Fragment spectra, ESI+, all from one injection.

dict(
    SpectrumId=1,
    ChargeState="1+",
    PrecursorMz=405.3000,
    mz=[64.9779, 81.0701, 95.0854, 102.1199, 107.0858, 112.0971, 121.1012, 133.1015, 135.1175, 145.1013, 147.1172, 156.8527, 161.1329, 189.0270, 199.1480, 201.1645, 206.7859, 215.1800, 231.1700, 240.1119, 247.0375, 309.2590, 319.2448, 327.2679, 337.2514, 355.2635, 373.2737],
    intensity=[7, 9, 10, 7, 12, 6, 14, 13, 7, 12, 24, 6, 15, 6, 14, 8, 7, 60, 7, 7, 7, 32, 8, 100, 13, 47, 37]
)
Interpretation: [M+H]+ of C25H40O4; a weak lead is methyl (3alpha)-3-hydroxy-12-oxocholan-24-oate, COC(=O)CCC(C)C1CCC2C3CCC4CC(O)CCC4(C)C3CC(=O)C12C or something close to it. Estimated probability 0.58. tR 6.2 min.
Peaks:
- 81.0701 C6H9+
- 95.0854 C7H11+
- 107.0858 C8H11+
- 121.1012 C9H13+
- 133.1015 C10H13+
- 135.1175 C10H15+
- 145.1013 C11H13+
- 147.1172 C11H15+
- 161.1329 C12H17+
- 199.1480 C15H19+
- 201.1645 C15H21+
- 215.1800 C16H23+ loss of C9H18O4
- 309.2590 C23H33+ loss of C2H8O4
- 327.2679 C23H35O+ loss of C2H6O3
- 337.2514 C24H33O+ loss of CH8O3
- 355.2635 C24H35O2+ loss of CH6O2
- 373.2737 C24H37O3+ loss of CH4O

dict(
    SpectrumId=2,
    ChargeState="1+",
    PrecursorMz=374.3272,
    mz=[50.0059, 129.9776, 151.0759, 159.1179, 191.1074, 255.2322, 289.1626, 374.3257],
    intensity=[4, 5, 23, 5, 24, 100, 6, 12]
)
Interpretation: [M]+ of C21H44NO4; a weak lead is bis(2-hydroxyethyl)-methyl-(2-tetradecanoyloxyethyl)azanium, CCCCCCCCCCCCCC(=O)OCC[N+](C)(CCO)CCO or something close to it. A better scan would help confirm this. Estimated probability 0.53. tR 6.0 min.
Structure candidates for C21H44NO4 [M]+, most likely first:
- bis(2-hydroxyethyl)-methyl-(2-tetradecanoyloxyethyl)azanium, CCCCCCCCCCCCCC(=O)OCC[N+](C)(CCO)CCO: 0.53
- none of these: 0.47
Peaks:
- 151.0759 C9H11O2+
- 159.1179 C12H15+
- 255.2322 C16H31O2+ loss of C5H13NO2
- 374.3257 precursor

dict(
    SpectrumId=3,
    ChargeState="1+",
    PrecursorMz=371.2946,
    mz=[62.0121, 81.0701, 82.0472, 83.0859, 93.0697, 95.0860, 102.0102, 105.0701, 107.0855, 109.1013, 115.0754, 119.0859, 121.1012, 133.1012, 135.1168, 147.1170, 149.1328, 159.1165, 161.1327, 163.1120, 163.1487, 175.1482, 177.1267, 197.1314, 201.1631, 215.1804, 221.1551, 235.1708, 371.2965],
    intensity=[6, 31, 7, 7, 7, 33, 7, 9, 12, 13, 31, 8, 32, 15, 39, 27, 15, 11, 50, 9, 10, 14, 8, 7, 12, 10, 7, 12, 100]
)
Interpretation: Likely Methyl Deoxycholate, COC(=O)CCC(C)C1CCC2C3CCC4CC(O)CCC4(C)C3CC(O)C12C or a close isomer (C25H42O4, [M+H-2H2O]+). Estimated probability 0.80. tR 6.0 min.
Structure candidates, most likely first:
- Methyl Deoxycholate, COC(=O)CCC(C)C1CCC2C3CCC4CC(O)CCC4(C)C3CC(O)C12C as [M+H-2H2O]+: 0.26
- COC(=O)CCC(C)C1CCC2C3C(O)CC4CC(O)CCC4(C)C3CCC12C as [M+H-2H2O]+: 0.06
- COC(=O)CCC(C)C1CCC2C3CCC4C=CCCC4(C)C3CC(O)C12C as [M+H-H2O]+: 0.05
- COC(=O)CCC(C)C1CCC2C3CCC4CC(O)CCC4(C)C3C(O)CC12C as [M+H-2H2O]+: 0.05
- CC(CCC(=O)O)C1(C)CCC2C3C(O)CC4CC(O)CCC4(C)C3CCC21C as [M+H-2H2O]+: 0.03
- none of these: 0.55
Peaks:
- 81.0701 C6H9+
- 83.0859 C6H11+
- 93.0697 C7H9+
- 95.0860 C7H11+
- 105.0701 C8H9+
- 107.0855 C8H11+
- 109.1013 C8H13+
- 115.0754 C6H11O2+
- 119.0859 C9H11+
- 121.1012 C9H13+
- 133.1012 C10H13+
- 135.1168 C10H15+
- 147.1170 C11H15+
- 149.1328 C11H17+
- 159.1165 C12H15+
- 161.1327 C12H17+
- 163.1120 C11H15O+
- 163.1487 C12H19+
- 175.1482 C13H19+ loss of C12H20O2
- 177.1267 C12H17O+ loss of C13H22O
- 201.1631 C15H21+ loss of C10H18O2
- 215.1804 C16H23+ loss of C9H16O2
- 371.2965 precursor

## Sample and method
Organism or sample type: Rattus norvegicus
Instrument: Q Exactive
Preparation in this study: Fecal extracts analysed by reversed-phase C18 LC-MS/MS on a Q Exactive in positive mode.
Sample: material: feces; treatment: prebiotic diet; setting: chronic disruption of rhythms
Dataset: ONR Primary - Rat - fecal
